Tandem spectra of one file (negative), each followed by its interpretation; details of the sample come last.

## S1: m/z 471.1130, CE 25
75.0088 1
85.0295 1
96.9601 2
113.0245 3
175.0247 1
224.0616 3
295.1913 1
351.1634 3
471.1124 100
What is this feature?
Fragments with one fitting formula: 113.0245 C5H5O3-, 85.0295 C4H5O2-, 75.0088 C2H3O3-. Possible markers: 113.0245 (hexuronic acid or hexose fragment). No formula scored well. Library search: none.

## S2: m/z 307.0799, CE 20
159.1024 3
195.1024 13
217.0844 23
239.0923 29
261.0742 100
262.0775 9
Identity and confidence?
Neutral losses: CH2O2 to 261.0742. Tentative formulas, best first: C11H19N2O4S2-, score 0.10. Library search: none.

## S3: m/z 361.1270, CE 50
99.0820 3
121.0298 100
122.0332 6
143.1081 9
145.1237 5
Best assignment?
C17H22NaO7-; most likely C16H22O5 as [M-H+HCOONa]-. No structure assigned. Class: Benzene and substituted derivatives. Another ion of the same compound would help confirm this. Confidence 0.82.
Annotated peaks: m/z 145.1237 C8H17O2-; m/z 143.1081 C8H15O2-; m/z 121.0298 C7H5O2-

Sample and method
Source given for the study: Homo sapiens
Project: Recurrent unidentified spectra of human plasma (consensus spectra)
